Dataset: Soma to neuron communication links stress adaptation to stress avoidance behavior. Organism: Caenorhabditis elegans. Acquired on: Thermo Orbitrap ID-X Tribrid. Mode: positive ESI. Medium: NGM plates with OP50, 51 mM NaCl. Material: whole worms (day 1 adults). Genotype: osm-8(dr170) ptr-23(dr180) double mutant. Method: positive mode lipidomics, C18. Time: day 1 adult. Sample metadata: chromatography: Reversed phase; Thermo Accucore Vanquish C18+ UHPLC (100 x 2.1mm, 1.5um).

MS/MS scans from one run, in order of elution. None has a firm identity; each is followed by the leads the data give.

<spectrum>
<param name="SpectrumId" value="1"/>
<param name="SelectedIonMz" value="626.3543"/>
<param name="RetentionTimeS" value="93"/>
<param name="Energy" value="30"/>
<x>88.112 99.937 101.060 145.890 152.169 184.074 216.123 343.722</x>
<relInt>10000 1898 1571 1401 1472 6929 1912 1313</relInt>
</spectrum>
Low-mass fragments fit 101.060 C5H9O2+, 88.112 C5H14N+.

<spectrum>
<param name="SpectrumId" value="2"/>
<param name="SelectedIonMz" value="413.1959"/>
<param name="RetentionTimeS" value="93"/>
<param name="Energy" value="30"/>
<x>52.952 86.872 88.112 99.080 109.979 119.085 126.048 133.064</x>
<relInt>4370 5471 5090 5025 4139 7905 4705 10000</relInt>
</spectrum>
Ion formula probably C24H29O6+. This scan alone may not settle the call. The spectrum may be mixed.

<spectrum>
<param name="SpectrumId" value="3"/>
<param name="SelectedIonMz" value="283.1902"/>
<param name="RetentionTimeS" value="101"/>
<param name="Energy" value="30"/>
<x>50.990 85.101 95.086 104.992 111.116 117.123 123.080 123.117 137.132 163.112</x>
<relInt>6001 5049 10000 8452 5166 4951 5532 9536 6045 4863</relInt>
<assignment>"" "C6H13+" "C7H11+" "" "C8H15+" "" "C8H11O+" "C9H15+" "C10H17+" "C11H15O+"</assignment>
</spectrum>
Ion formula probably C16H27O4+. Estimated probability 0.65. The spectrum may be mixed.
Structure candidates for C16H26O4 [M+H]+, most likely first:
0.16 CC(C)(C)OC(=O)CC1(C)CCC2C1C(=O)OC2(C)C
0.84 none of these

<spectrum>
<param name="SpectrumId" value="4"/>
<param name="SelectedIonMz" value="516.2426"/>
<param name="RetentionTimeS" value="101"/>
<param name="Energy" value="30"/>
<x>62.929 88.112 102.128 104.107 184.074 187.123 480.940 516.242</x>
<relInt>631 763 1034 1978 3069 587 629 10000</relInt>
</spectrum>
Low-mass fragments fit 104.107 C5H14NO+, 102.128 C6H16N+, 88.112 C5H14N+. The spectrum may be mixed.

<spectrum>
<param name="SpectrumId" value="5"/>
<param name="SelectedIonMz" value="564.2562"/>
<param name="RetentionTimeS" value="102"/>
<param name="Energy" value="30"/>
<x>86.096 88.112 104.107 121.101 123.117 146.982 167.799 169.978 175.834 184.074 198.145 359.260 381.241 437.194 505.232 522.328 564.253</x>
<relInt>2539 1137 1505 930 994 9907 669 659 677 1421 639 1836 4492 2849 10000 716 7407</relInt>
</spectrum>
Low-mass fragments fit 123.117 C9H15+, 121.101 C9H13+, 88.112 C5H14N+, 86.096 C5H12N+. The spectrum may be mixed.

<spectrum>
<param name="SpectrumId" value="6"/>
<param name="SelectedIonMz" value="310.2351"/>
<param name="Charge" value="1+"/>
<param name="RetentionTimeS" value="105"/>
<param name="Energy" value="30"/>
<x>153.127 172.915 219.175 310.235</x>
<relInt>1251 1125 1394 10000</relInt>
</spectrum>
Ion formula C16H33NNaO3+; adduct and structure open. Another ion of the same compound would help confirm this.

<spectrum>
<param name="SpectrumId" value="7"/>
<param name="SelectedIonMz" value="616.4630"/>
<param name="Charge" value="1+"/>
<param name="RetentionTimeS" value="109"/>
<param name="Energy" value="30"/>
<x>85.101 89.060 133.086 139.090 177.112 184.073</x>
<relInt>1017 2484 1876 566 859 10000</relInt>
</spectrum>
Low-mass fragments fit 89.060 C4H9O2+, 85.101 C6H13+.

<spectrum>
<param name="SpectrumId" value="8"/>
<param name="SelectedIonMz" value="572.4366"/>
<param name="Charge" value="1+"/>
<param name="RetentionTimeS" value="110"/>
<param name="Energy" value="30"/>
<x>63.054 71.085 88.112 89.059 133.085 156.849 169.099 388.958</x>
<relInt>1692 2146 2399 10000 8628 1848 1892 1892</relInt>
<assignment>"" "C5H11+" "" "C4H9O2+" "C6H13O3+" "" "" ""</assignment>
</spectrum>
Ion formula probably C28H62NO10+. Estimated probability 0.75.

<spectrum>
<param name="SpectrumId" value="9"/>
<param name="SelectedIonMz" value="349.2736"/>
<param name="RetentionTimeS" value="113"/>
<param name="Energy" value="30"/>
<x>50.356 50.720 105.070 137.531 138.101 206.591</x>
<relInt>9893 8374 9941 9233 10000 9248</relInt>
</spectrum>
Ion formula probably C22H37O3+. This scan alone may not settle the call. Some main peaks are unassigned, so the spectrum may be mixed. The spectrum may be mixed.

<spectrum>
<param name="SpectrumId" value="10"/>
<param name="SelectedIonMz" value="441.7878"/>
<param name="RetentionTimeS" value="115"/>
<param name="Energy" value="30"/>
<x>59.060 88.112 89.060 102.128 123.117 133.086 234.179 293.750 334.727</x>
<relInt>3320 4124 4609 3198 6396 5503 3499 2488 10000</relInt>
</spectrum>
Low-mass fragments fit 133.086 C6H13O3+, 123.117 C9H15+, 89.060 C4H9O2+, 88.112 C5H14N+, 59.060 C2H7N2+. The spectrum may be mixed.

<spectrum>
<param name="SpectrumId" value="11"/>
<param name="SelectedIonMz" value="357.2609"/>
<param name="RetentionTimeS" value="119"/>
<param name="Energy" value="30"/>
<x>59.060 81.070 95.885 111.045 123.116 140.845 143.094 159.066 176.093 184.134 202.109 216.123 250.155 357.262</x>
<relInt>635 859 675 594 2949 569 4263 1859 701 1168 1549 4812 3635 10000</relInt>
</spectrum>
Ion formula C18H38NaO5+; adduct and structure open. Another ion of the same compound would help confirm this. Some main peaks are unassigned, so the spectrum may be mixed. The spectrum may be mixed.

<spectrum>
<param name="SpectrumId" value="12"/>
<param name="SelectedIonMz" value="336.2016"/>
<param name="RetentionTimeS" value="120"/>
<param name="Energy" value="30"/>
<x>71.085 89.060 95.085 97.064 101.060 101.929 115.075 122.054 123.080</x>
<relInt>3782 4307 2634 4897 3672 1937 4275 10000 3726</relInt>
<assignment>"C5H11+" "C4H9O2+" "C7H11+" "C6H9O+" "C5H9O2+" "" "C6H11O2+" "" "C8H11O+"</assignment>
</spectrum>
Ion C15H30NO7+, likely [M+NH4]+ of C15H26O7; structure open. This scan alone may not settle the call. Estimated probability 0.70. The spectrum may be mixed.

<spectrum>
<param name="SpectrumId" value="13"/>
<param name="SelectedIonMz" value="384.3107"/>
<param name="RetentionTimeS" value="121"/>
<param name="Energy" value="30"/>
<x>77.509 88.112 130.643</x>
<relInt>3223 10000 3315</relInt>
<assignment>"" "C5H14N+" ""</assignment>
</spectrum>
Ion formula C22H42NO4+; adduct and structure open. This scan alone may not settle the call. Estimated probability 0.91. The spectrum may be mixed.

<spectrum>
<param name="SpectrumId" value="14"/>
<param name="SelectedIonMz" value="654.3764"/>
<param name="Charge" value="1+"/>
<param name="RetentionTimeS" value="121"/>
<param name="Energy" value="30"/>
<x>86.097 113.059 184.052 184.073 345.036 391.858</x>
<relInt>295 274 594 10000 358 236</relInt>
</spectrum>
Candidate ion formulas, none certain: C34H57NO9P+, score 0.68.

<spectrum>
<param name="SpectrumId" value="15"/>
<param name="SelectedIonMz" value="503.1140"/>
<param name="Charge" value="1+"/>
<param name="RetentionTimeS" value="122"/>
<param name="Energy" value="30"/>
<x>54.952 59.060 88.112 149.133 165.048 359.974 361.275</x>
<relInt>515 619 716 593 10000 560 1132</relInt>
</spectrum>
Low-mass fragments fit 88.112 C5H14N+, 59.060 C2H7N2+. The spectrum may be mixed.

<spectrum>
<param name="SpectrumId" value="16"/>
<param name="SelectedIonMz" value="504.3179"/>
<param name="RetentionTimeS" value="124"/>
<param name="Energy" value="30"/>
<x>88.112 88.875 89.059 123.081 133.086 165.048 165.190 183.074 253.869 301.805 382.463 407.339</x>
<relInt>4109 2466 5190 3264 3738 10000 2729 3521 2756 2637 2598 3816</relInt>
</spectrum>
Low-mass fragments fit 133.086 C6H13O3+, 123.081 C8H11O+, 89.059 C4H9O2+, 88.112 C5H14N+.

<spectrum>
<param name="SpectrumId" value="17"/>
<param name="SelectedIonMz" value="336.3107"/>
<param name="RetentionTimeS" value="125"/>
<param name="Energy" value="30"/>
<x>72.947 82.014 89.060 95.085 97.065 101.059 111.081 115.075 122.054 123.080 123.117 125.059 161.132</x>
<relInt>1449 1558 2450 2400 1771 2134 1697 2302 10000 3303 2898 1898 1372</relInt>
<assignment>"" "" "" "C7H11+" "C6H9O+" "C5H9O2+" "C7H11O+" "C6H11O2+" "" "C8H11O+" "C9H15+" "" "C12H17+"</assignment>
</spectrum>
Ion formula probably C18H42NO4+. This spectrum alone may not be enough to confirm it. Estimated probability 0.81. The spectrum may be mixed.

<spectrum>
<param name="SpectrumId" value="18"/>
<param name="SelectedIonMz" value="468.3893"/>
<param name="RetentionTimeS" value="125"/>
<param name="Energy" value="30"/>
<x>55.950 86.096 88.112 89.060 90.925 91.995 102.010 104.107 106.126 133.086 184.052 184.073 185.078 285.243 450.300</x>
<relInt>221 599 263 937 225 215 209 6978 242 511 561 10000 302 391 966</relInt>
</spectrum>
Low-mass fragments fit 133.086 C6H13O3+, 104.107 C5H14NO+, 89.060 C4H9O2+, 86.096 C5H12N+. The spectrum may be mixed.

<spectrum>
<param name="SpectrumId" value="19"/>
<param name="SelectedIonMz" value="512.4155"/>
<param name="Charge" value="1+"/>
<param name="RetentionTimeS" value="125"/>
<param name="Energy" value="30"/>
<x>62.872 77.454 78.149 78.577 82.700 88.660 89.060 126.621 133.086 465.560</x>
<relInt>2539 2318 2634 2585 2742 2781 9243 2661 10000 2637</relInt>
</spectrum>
Ion C26H58NO8+, likely [M+NH4]+ of C26H54O8; structure open. Some main peaks are unassigned, so the spectrum may be mixed.
